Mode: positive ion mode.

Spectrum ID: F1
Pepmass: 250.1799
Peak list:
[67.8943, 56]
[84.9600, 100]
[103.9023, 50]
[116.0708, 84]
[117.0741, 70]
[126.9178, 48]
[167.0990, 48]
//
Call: Best ion formula, uncertain: C15H24NO2+. A better scan would help confirm this. Much of the strong signal is not assigned to this ion. It comes off at 6.7 min. CE 35.

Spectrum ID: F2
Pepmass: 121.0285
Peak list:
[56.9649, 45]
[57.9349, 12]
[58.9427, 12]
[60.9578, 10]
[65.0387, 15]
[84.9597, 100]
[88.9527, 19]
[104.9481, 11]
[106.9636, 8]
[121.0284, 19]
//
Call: Composition C7H5O2+; not identified further. May be an in-source fragment. Much of the strong signal is not assigned to this ion. The spectrum may be mixed. It comes off at 6.6 min. CE 35.

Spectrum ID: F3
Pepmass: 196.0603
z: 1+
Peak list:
[55.9454, 6]
[65.0387, 7] (C5H5+ (C4H5NO4 lost))
[80.0495, 8] (C5H6N+ (C4H4O4 lost))
[93.0337, 4] (C6H5O+ (C3H5NO3 lost))
[108.0444, 32] (C6H6NO+ (C3H4O3 lost))
[117.9457, 9]
[121.0284, 100] (C7H5O2+ (C2H5NO2 lost))
[136.0393, 32] (C7H6NO2+ (C2H4O2 lost))
[178.0497, 21] (C9H8NO3+ (H2O lost))
[196.0602, 10] (precursor)
//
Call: Likely N-Acetyl Mesalazine, CC(=O)Nc1ccc(O)c(C(=O)O)c1 (C9H9NO4, [M+H]+). Class: Benzene and substituted derivatives. A better scan would help confirm this. It comes off at 6.6 min. CE 35.
Chance of each structure for C9H9NO4 [M+H]+: N-Acetyl Mesalazine, CC(=O)Nc1ccc(O)c(C(=O)O)c1 (0.80); something else (0.20)

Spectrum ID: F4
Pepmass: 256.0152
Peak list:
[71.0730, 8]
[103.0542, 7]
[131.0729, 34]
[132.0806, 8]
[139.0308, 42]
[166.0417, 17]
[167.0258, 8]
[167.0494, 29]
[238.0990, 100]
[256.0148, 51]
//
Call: Composition C9H8Cl2N5+; not identified further. A better scan would help confirm this. Much of the strong signal is not assigned to this ion. The spectrum may be mixed. It comes off at 6.7 min. CE 35.

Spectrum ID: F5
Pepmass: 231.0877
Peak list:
[84.9599, 9]
[89.0386, 100] (C7H5+ (C4H6N4O2 lost))
[116.0496, 15] (C8H6N+ (C3H5N3O2 lost))
[117.0574, 12] (C8H7N+•)
[134.0598, 6] (C8H8NO+ (C3H3N3O lost))
[144.0555, 7] (C8H6N3+ (C3H5NO2 lost))
[145.0635, 13] (C8H7N3+•)
[146.0709, 8] (C8H8N3+ (C3H3NO2 lost))
[185.0821, 86] (C10H9N4+ (CH2O2 lost))
[231.0875, 26] (precursor)
//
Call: Tentatively Hydralazine pyruvate hydrazone, CC(=NNc1nncc2ccccc12)C(=O)O or a related isomer (C11H10N4O2, [M+H]+). Class: Diazines. It comes off at 6.7 min. CE 35.
Chance of each structure for C11H10N4O2 [M+H]+: Hydralazine pyruvate hydrazone, CC(=NNc1nncc2ccccc12)C(=O)O (0.35); something else (0.65)

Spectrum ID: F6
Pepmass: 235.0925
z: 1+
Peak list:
[56.0496, 61] (C3H6N+ (C5H9NO6 lost))
[74.0601, 8] (C3H8NO+ (C5H7NO5 lost))
[86.0601, 12] (C4H8NO+ (C4H7NO5 lost))
[102.0550, 100] (C4H8NO2+ from *CCNCC(=O)O)
[114.0550, 7] (C5H8NO2+ (C3H7NO4 lost))
[132.0655, 32] (C5H10NO3+ (C3H5NO3 lost))
[160.0604, 26] (C6H10NO4+ from *CCN(CC(=O)O)CC(=O)O)
[189.0869, 11] (C7H13N2O4+ (CH2O2 lost))
[217.0819, 6] (C8H13N2O5+ (H2O lost))
[235.0925, 11] (precursor)
//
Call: Likely Ethylenediaminetriacetic acid, O=C(O)CNCCN(CC(=O)O)CC(=O)O (C8H14N2O6, [M+H]+). Class: Carboxylic acids and derivatives. It comes off at 6.6 min. CE 35.
Chance of each structure for C8H14N2O6 [M+H]+: Ethylenediaminetriacetic acid, O=C(O)CNCCN(CC(=O)O)CC(=O)O (0.71); something else (0.29)

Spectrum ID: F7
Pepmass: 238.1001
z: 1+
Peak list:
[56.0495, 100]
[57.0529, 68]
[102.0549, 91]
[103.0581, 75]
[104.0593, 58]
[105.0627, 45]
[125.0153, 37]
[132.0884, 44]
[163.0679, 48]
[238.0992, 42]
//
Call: Composition C13H17ClNO+; not identified further. A better scan would help confirm this. Much of the strong signal is not assigned to this ion. It comes off at 6.6 min. CE 35.

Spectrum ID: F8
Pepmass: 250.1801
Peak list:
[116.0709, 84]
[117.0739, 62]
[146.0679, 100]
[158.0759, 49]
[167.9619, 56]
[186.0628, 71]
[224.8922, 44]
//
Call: Best ion formula, uncertain: C15H24NO2+. A better scan would help confirm this. Much of the strong signal is not assigned to this ion. It comes off at 6.8 min. CE 35.

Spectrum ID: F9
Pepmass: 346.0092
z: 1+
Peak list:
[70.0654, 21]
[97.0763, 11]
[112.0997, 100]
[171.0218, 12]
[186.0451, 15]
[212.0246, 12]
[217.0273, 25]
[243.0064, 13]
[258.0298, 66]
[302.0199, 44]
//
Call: Mass differences fit CO2 to 302.0199. Fragments with one fitting formula: 97.0763 C5H9N2+, 70.0654 C4H8N+. Commonly read as 70.0654 (proline immonium), though other structures fit. No formula scored well. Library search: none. It comes off at 6.6 min. CE 35.

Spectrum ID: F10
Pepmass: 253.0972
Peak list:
[57.0700, 19]
[88.9934, 14]
[92.0496, 18] (C6H6N+ (C9H7NO2 lost))
[92.0942, 16]
[118.9797, 16]
[132.9957, 31]
[147.0438, 24] (C9H7O2+ (C6H6N2 lost))
[199.0092, 15]
[202.8955, 16]
[210.0913, 100] (C14H12NO+ (HNCO lost))
//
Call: Ion C15H13N2O2+, likely [M+H]+ of C15H12N2O2; structure open. It comes off at 6.8 min. CE 35.
Chance of each structure for C15H12N2O2 [M+H]+: 2-Hydroxycarbamazepine, NC(=O)N1c2ccccc2C=Cc2cc(O)ccc21 (0.29); Carbamazepine-10,11-epoxide, NC(=O)N1c2ccccc2C2OC2c2ccccc21 (0.06); 3-Hydroxycarbamazepine, NC(=O)N1c2ccccc2C=Cc2ccc(O)cc21 (0.04); something else (0.61)

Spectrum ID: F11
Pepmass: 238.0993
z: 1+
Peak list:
[56.0495, 49] (C3H6N+ (C10H11ClO lost))
[57.0530, 18]
[102.0549, 30]
[103.0582, 40]
[105.0626, 22]
[131.0729, 51] (C9H9N+•)
[139.0308, 61] (C8H8Cl+ (C5H9NO lost))
[166.0418, 32] (C9H9ClN+ (C4H8O lost))
[167.0494, 26] (C9H10ClN+•)
[238.0992, 100] (precursor)
//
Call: [M+H-H2O]+ of C13H18ClNO2; best candidate, uncertain: Radafaxine, CC1NC(C)(C)COC1(O)c1cccc(Cl)c1. It comes off at 6.8 min. CE 35.
Chance of each structure for C13H18ClNO2 [M+H-H2O]+: Radafaxine, CC1NC(C)(C)COC1(O)c1cccc(Cl)c1 (0.60); hydroxybupropion, CC(NC(C)(C)CO)C(=O)c1cccc(Cl)c1 (0.31); something else (0.09)

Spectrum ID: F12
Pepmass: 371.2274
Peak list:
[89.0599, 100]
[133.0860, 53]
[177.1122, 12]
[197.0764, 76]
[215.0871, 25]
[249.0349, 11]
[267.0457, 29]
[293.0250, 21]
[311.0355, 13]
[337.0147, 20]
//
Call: [M+H]+ of C16H34O9; best candidate, uncertain: Octaethylene glycol, OCCOCCOCCOCCOCCOCCOCCOCCO. Much of the strong signal is not assigned to this ion. It comes off at 6.5 min. CE 35.

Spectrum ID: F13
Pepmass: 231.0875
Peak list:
[72.0808, 23]
[84.8719, 21]
[84.9597, 69]
[89.0387, 100] (C7H5+ (C4H6N4O2 lost))
[116.0496, 24] (C8H6N+ (C3H5N3O2 lost))
[129.0698, 32]
[157.0650, 36]
[184.8476, 20]
[185.0596, 43]
[185.0820, 69] (C10H9N4+ (CH2O2 lost))
//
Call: [M+H]+ of C11H10N4O2; best candidate, uncertain: Hydralazine pyruvate hydrazone, CC(=NNc1nncc2ccccc12)C(=O)O. It comes off at 6.8 min. CE 35.
Chance of each structure for C11H10N4O2 [M+H]+: Hydralazine pyruvate hydrazone, CC(=NNc1nncc2ccccc12)C(=O)O (0.59); something else (0.41)

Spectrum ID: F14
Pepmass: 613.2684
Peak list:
[437.2353, 100] (C18H38NaO10+ (C6H8O6 lost))
[613.2673, 33] (precursor)
//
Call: Ion C24H46NaO16+, likely [M+Na]+ of C24H46O16; structure open. Class: Organooxygen compounds. This ion alone may not settle the call. It comes off at 6.6 min. CE 35.

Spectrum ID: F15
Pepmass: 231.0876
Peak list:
[58.0484, 4]
[89.0386, 100] (C7H5+ (C4H6N4O2 lost))
[116.0494, 15] (C8H6N+ (C3H5N3O2 lost))
[117.0571, 12] (C8H7N+•)
[134.0600, 9] (C8H8NO+ (C3H3N3O lost))
[144.0554, 8] (C8H6N3+ (C3H5NO2 lost))
[145.0633, 16] (C8H7N3+•)
[146.0709, 10] (C8H8N3+ (C3H3NO2 lost))
[185.0819, 82] (C10H9N4+ (CH2O2 lost))
[231.0875, 20] (precursor)
//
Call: Tentatively Hydralazine pyruvate hydrazone, CC(=NNc1nncc2ccccc12)C(=O)O or a related isomer (C11H10N4O2, [M+H]+). Class: Diazines. It comes off at 6.6 min. CE 35.
Chance of each structure for C11H10N4O2 [M+H]+: Hydralazine pyruvate hydrazone, CC(=NNc1nncc2ccccc12)C(=O)O (0.36); something else (0.64)

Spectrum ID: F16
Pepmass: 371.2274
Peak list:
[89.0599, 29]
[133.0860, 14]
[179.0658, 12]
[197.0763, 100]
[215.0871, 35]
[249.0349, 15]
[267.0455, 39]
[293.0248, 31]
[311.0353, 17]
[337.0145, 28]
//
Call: Composition C16H35O9+; not identified further. Much of the strong signal is not assigned to this ion. The spectrum may be mixed. It comes off at 6.6 min. CE 35.

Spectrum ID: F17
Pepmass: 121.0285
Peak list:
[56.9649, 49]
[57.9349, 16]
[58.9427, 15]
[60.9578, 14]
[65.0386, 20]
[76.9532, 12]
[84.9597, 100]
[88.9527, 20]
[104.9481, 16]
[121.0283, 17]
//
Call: Composition C7H5O2+; not identified further. May be an in-source fragment. Much of the strong signal is not assigned to this ion. The spectrum may be mixed. It comes off at 6.8 min. CE 35.

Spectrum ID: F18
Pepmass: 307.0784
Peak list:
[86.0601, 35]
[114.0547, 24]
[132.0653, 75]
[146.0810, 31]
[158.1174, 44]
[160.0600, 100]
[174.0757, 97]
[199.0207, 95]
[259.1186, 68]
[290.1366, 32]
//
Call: Fragments with one fitting formula: 158.1174 C8H16NO2+, 146.0810 C6H12NO3+, 132.0653 C5H10NO3+, 114.0547 C5H8NO2+, 86.0601 C4H8NO+. Candidate ion formulas, none certain: C11H19N2O4S2+ 0.38. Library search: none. The spectrum may be mixed. It comes off at 6.8 min. CE 35.

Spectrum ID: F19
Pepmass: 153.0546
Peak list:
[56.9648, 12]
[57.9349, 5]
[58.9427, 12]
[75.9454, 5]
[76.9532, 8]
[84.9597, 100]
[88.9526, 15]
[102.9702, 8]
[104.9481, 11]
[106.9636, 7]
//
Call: Best ion formula, uncertain: C8H9O3+. This spectrum alone may not be enough to confirm it. Much of the strong signal is not assigned to this ion. The spectrum may be mixed. It comes off at 6.6 min. CE 35.

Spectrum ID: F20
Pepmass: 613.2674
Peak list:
[437.2354, 100] (C18H38NaO10+ (C6H8O6 lost))
[613.2671, 32] (precursor)
//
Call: Ion C24H46NaO16+, likely [M+Na]+ of C24H46O16; structure open. Class: Organooxygen compounds. This ion alone may not settle the call. It comes off at 6.8 min. CE 35.

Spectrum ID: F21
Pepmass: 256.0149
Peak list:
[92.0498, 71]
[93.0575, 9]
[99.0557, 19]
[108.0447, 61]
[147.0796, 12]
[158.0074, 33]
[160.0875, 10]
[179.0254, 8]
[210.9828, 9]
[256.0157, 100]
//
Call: Composition C9H8Cl2N5+; not identified further. A better scan would help confirm this. It comes off at 6.6 min. CE 35.

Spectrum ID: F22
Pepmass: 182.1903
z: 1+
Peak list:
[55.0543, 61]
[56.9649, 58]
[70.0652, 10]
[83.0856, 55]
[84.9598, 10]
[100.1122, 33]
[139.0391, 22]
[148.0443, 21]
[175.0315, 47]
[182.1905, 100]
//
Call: Composition C12H24N+; not identified further. It comes off at 6.8 min. CE 35.

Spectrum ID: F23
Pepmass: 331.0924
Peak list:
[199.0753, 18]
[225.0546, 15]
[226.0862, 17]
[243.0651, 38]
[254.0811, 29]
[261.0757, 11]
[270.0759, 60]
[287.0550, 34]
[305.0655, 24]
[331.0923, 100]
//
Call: Probably not a sample metabolite as such: calcium adduct ion, CaC10H19N4O6+. The spectrum may be mixed. It comes off at 6.8 min. CE 35.

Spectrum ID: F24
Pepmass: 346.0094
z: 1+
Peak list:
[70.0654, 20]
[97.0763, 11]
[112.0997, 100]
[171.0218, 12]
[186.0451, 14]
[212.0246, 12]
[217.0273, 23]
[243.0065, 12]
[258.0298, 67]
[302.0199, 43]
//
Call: Mass differences fit CO2 to 302.0199. Fragments with one fitting formula: 97.0763 C5H9N2+, 70.0654 C4H8N+. Commonly read as 70.0654 (proline immonium), though other structures fit. No formula scored well. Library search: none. It comes off at 6.6 min. CE 35.

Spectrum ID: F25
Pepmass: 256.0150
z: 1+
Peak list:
[58.0401, 3]
[151.0181, 3]
[156.9605, 3]
[158.9762, 4]
[166.0293, 6] (C8H7ClN2+•)
[171.9715, 3] (C7H4Cl2N+ (C2H4N4 lost))
[186.9822, 4] (C7H5Cl2N2+ (C2H3N3 lost))
[210.9825, 9]
[238.0994, 6]
[256.0150, 100] (precursor)
//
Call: Best structure, with high confidence: lamotrigine, Nc1nnc(-c2cccc(Cl)c2Cl)c(N)n1 (C9H7Cl2N5, [M+H]+). Class: Benzene and substituted derivatives. It comes off at 6.6 min. CE 35.
Chance of each structure for C9H7Cl2N5 [M+H]+: lamotrigine, Nc1nnc(-c2cccc(Cl)c2Cl)c(N)n1 (0.96); something else (0.04)

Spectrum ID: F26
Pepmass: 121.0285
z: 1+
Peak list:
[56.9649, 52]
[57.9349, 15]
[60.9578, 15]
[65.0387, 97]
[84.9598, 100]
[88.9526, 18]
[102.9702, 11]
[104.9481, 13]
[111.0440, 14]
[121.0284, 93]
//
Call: Composition C7H5O2+; not identified further. May be an in-source fragment. Much of the strong signal is not assigned to this ion. It comes off at 6.7 min. CE 35.

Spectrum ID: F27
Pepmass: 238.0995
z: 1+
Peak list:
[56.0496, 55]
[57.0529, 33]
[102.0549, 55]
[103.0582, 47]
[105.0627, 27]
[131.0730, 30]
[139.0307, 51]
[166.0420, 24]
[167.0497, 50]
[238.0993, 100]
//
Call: [M+H-H2O]+ of C13H18ClNO2; best candidate, uncertain: Radafaxine, CC1NC(C)(C)COC1(O)c1cccc(Cl)c1. It comes off at 6.7 min. CE 35.

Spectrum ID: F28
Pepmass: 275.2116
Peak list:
[84.0810, 4] (C5H10N+ tetrahydropyridinium (piperidine type))
[126.1281, 100] (C8H16N+ (C9H11NO lost))
[275.2128, 9] (precursor)
//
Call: Likely Ropivacaine, CCCN1CCCCC1C(=O)Nc1c(C)cccc1C (C17H26N2O, [M+H]+). Class: Carboxylic acids and derivatives. It comes off at 6.8 min. CE 35.
Chance of each structure for C17H26N2O [M+H]+: Ropivacaine, CCCN1CCCCC1C(=O)Nc1c(C)cccc1C (0.86); something else (0.14)

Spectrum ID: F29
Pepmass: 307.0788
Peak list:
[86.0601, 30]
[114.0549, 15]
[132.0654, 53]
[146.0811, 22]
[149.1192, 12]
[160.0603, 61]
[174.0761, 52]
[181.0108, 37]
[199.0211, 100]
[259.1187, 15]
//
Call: Fragments with one fitting formula: 174.0761 C7H12NO4+, 160.0603 C6H10NO4+, 146.0811 C6H12NO3+, 132.0654 C5H10NO3+, 114.0549 C5H8NO2+, 86.0601 C4H8NO+. No formula scored well. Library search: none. It comes off at 6.8 min. CE 35.

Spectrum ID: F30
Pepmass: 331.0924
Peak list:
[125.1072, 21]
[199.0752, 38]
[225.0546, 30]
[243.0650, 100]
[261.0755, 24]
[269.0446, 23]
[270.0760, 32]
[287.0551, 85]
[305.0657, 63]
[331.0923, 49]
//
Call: Probably not a sample metabolite as such: calcium adduct ion, CaC10H19N4O6+. The spectrum may be mixed. It comes off at 6.7 min. CE 35.

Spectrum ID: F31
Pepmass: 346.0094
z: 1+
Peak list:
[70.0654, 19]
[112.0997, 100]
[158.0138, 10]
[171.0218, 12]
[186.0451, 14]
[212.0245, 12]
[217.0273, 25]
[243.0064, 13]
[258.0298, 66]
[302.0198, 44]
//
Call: Probably not a sample metabolite as such: iron adduct ion, FeC10H14N2O8+. A better scan would help confirm this. It comes off at 6.8 min. CE 35.

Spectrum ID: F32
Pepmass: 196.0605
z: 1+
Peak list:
[55.9455, 9]
[80.0498, 29] (C5H6N+ (C4H4O4 lost))
[84.9600, 9]
[108.0448, 98] (C6H6NO+ (C3H4O3 lost))
[110.0604, 11] (C6H8NO+ (C3H2O3 lost))
[121.0288, 100] (C7H5O2+ (C2H5NO2 lost))
[135.9567, 12]
[136.0397, 94] (C7H6NO2+ (C2H4O2 lost))
[178.0504, 66] (C9H8NO3+ (H2O lost))
[196.0610, 33] (precursor)
//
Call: Likely N-Acetyl Mesalazine, CC(=O)Nc1ccc(O)c(C(=O)O)c1 (C9H9NO4, [M+H]+). Class: Benzene and substituted derivatives. It comes off at 6.6 min. CE 35.
Chance of each structure for C9H9NO4 [M+H]+: N-Acetyl Mesalazine, CC(=O)Nc1ccc(O)c(C(=O)O)c1 (0.81); something else (0.19)

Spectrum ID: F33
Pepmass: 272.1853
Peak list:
[65.9072, 11]
[70.0696, 8]
[85.0285, 100] (C4H5O2+ (C10H21NO2 lost))
[152.9499, 9]
[166.1605, 9]
[195.9684, 9]
[212.0298, 22]
[213.1119, 14] (C11H17O4+ (C3H9N lost))
[238.1864, 10]
[272.1854, 22] (precursor)
//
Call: Composition C14H26NO4+; not identified further. Class: Fatty Acyls. A better scan would help confirm this. It comes off at 6.7 min. CE 35.

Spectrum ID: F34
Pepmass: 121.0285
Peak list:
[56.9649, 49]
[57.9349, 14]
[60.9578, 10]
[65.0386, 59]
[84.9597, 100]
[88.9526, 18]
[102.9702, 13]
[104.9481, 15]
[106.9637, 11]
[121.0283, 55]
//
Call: Composition C7H5O2+; not identified further. May be an in-source fragment. Much of the strong signal is not assigned to this ion. It comes off at 6.8 min. CE 35.

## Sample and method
MS platform: Thermo Orbitrap ID-X tribrid
Run details: run type: pooled QC; material: Blood (plasma); chromatography: Reversed phase; Thermo Accucore C18 (100 2.1mm, 2.6um)
Data set: Metabolomics of COVID patients
